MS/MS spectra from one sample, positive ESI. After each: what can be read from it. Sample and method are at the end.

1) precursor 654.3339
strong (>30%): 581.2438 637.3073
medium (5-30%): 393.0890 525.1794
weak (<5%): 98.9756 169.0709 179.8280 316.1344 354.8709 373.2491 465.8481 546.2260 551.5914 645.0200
Ion formula probably C33H54NO8P2+. It comes off at 22.5 min.
Peaks: 525.1794 C25H35O8P2+; 581.2438 C29H43O8P2+ (loss of C4H11N); 637.3073 C33H51O8P2+ (loss of NH3)
Structure candidates for C33H50O8P2 [M+NH4]+, most likely first: CC(C)(C)c1ccc(OP2(=O)OCC3(CO2)COP(=O)(Oc2ccc(C(C)(C)C)cc2C(C)(C)C)OC3)c(C(C)(C)C)c1 (0.25); other (0.75)

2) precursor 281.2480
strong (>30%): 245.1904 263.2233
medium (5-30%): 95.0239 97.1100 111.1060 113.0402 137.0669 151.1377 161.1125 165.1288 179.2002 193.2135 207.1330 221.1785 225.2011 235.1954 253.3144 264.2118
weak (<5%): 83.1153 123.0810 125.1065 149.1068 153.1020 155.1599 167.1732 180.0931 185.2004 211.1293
The ion is C18H33O2+. This scan alone may not settle the call. Much of the strong signal is not assigned to this ion. It comes off at 23.4 min.

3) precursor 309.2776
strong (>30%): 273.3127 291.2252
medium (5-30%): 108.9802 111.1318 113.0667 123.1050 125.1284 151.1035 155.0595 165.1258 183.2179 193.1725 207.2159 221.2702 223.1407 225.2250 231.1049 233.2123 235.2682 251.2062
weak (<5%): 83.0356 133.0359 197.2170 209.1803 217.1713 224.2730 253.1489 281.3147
Ion formula probably C20H37O2+. This scan alone may not settle the call. Much of the strong signal is not assigned to this ion. It comes off at 23.5 min.

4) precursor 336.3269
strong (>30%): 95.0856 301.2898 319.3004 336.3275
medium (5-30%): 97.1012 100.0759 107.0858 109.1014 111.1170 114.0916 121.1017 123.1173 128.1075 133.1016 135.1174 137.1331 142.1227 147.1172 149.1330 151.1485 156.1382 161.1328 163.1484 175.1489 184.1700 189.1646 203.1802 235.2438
Tentatively the lipid FA 22:2 amide (C22H41NO, [M+H]+). It comes off at 23.9 min.
Peaks: 95.0856 C7H11+; 97.1012 C7H13+; 100.0759 C5H10NO+; 107.0858 C8H11+; 109.1014 C8H13+; 111.1170 C8H15+; 114.0916 C6H12NO+; 121.1017 C9H13+; 123.1173 C9H15+; 128.1075 C7H14NO+; 133.1016 C10H13+; 135.1174 C10H15+; 137.1331 C10H17+; 142.1227 C8H16NO+; 147.1172 C11H15+; 149.1330 C11H17+; 151.1485 C11H19+; 156.1382 C9H18NO+; 161.1328 C12H17+; 163.1484 C12H19+; 175.1489 C13H19+; 184.1700 C11H22NO+; 301.2898 C22H37+ (loss of H2O + NH3); 319.3004 C22H39O+ (loss of NH3); 336.3275 precursor

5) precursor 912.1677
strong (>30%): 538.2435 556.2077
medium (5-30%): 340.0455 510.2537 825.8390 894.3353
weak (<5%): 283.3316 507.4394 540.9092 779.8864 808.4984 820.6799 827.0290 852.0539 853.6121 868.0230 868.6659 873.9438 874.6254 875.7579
[M+H]+ of C27H44N7O20P3S; best candidate, uncertain: 3-Hydroxy-3-methylglutaryl-CoA, CC(O)(CC(=O)O)CC(=O)SCCNC(=O)CCNC(=O)C(O)C(C)(C)COP(=O)(O)OP(=O)(O)OCC1OC(n2cnc3c(N)ncnc32)C(O)C1OP(=O)(O)O. It comes off at 24.0 min.
Structure candidates for C27H44N7O20P3S [M+H]+, most likely first: 3-Hydroxy-3-methylglutaryl-CoA, CC(O)(CC(=O)O)CC(=O)SCCNC(=O)CCNC(=O)C(O)C(C)(C)COP(=O)(O)OP(=O)(O)OCC1OC(n2cnc3c(N)ncnc32)C(O)C1OP(=O)(O)O (0.58); 3-Hydroxyadipyl-CoA, CC(C)(COP(=O)(O)OP(=O)(O)OCC1OC(n2cnc3c(N)ncnc32)C(O)C1OP(=O)(O)O)C(O)C(=O)NCCC(=O)NCCSC(=O)CC(O)CCC(=O)O (0.11); 2-hydroxyadipoyl-CoA, CC(C)(COP(=O)(O)OP(=O)(O)OCC1OC(n2cnc3c(N)ncnc32)C(O)C1OP(=O)(O)O)C(O)C(=O)NCCC(=O)NCCSC(=O)C(O)CCCC(=O)O (0.04); CC(O)(CCC(=O)SCCNC(=O)CCNC(=O)C(O)C(C)(C)COP(=O)(O)OP(=O)(O)OCC1OC(n2cnc3c(N)ncnc32)C(O)C1OP(=O)(O)O)C(=O)O (0.03); other (0.24)

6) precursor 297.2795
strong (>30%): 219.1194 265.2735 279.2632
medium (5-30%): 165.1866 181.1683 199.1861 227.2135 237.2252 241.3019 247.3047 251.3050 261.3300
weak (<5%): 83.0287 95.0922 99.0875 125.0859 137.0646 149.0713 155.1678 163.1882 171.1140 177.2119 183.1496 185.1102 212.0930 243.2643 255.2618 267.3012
The ion is C19H37O2+. This scan alone may not settle the call. Much of the strong signal is not assigned to this ion. It comes off at 24.1 min.

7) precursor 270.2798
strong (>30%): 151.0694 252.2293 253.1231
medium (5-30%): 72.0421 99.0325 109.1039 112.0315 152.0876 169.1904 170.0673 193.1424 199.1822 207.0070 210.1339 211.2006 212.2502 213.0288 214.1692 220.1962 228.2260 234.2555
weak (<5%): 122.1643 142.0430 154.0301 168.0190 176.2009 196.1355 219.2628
Ion formula probably C17H36NO+. Much of the strong signal is not assigned to this ion. It comes off at 24.4 min.

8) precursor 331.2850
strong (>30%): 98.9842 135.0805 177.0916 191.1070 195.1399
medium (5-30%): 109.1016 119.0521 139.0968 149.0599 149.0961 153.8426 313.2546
Ion formula probably C19H39O4+. Another ion of the same compound would help confirm this. It comes off at 24.4 min.

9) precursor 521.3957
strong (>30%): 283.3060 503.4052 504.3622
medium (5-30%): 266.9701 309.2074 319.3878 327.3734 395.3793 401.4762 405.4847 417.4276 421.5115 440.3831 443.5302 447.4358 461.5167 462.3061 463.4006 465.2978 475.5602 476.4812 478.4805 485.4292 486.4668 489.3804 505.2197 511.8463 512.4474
Ion formula probably C30H53N2O5+. This scan alone may not settle the call. Much of the strong signal is not assigned to this ion. It comes off at 24.7 min.

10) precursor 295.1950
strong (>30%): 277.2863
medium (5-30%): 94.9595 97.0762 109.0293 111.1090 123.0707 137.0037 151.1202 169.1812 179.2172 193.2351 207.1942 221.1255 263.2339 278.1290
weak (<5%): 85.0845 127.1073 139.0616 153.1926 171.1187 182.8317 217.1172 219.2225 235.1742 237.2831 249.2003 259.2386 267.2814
Small ions: 97.0762 C5H9N2+. It comes off at 25.2 min.

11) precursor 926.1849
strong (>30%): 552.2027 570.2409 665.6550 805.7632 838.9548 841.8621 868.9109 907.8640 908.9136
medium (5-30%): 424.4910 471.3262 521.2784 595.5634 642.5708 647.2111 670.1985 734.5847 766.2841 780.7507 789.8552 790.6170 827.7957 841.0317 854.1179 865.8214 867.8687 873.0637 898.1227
Ion formula probably C28H47N7O20P3S+. This scan alone may not settle the call. Much of the strong signal is not assigned to this ion. It comes off at 25.6 min.

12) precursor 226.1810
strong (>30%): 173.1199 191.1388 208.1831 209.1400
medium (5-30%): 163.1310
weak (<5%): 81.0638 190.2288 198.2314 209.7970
The ion is C13H24NO2+. This scan alone may not settle the call. Much of the strong signal is not assigned to this ion. It comes off at 26.1 min.

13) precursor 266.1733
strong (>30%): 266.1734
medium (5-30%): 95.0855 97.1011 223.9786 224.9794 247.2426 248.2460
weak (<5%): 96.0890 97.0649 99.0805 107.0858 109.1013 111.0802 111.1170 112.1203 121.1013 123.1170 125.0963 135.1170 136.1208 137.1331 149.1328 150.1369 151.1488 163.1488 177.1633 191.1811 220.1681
Precursor loses CH2O2 to 220.1681. Small ions: 151.1488 C11H19+, 137.1331 C10H17+, 135.1170 C10H15+, 123.1170 C9H15+, 121.1013 C9H13+, 111.1170 C8H15+, 109.1013 C8H13+, 107.0858 C8H11+, 97.1011 C7H13+, 95.0855 C7H11+. It comes off at 26.3 min.

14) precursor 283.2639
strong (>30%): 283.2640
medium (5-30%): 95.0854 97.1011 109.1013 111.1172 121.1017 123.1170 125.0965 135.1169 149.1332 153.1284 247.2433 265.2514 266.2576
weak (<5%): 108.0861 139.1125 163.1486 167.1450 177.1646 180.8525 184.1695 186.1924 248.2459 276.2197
C18H35O2+; most likely C18H34O2 as [M+H]+. No structure assigned. It comes off at 26.4 min.
Peaks: 95.0854 C7H11+; 97.1011 C7H13+; 109.1013 C8H13+; 111.1172 C8H15+; 121.1017 C9H13+; 123.1170 C9H15+; 125.0965 C8H13O+; 135.1169 C10H15+; 139.1125 C9H15O+; 149.1332 C11H17+; 153.1284 C10H17O+; 247.2433 C18H31+ (loss of 2 H2O); 283.2640 precursor

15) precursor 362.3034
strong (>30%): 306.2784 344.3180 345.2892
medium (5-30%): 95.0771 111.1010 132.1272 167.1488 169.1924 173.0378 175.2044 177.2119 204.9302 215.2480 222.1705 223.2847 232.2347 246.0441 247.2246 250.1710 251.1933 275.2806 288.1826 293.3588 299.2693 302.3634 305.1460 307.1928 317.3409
The ion is C21H41NNaO2+. Another ion of the same compound would help confirm this. Much of the strong signal is not assigned to this ion. It comes off at 26.5 min.

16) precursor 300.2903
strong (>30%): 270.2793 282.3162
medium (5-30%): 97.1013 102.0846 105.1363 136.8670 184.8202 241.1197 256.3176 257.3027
C18H38NO2+; most likely C18H37NO2 as [M+H]+. No structure assigned. It comes off at 27.8 min.
Peaks: 97.1013 C7H13+; 270.2793 C17H36NO+ (loss of CH2O)

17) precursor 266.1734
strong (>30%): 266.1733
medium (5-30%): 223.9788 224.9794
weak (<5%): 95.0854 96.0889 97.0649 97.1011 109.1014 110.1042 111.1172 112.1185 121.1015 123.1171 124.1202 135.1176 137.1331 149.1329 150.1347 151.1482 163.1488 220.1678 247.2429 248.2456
The ion is C13H25NNaO3+. Another ion of the same compound would help confirm this. It comes off at 27.8 min.

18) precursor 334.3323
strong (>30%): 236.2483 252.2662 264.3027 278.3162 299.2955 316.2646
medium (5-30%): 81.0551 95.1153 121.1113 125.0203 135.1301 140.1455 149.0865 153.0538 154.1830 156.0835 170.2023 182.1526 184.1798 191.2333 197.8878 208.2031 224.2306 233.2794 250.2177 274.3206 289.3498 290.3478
Ion formula probably C19H44NO3+. It comes off at 28.3 min.

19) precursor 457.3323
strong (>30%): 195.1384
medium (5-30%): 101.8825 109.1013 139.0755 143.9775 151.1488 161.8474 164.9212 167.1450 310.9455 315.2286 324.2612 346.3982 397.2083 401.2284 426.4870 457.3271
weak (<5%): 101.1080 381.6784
Tentative formulas, best first: C29H45O4+, score 0.12. Small ions: 151.1488 C11H19+, 109.1013 C8H13+. It comes off at 28.8 min.

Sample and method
Source: Homo sapiens
Acquired on: LTQ Orbitrap Velos
Time: 48 h
Material: primary lung fibroblasts
Treatment: icMERS-CoV infection
Method: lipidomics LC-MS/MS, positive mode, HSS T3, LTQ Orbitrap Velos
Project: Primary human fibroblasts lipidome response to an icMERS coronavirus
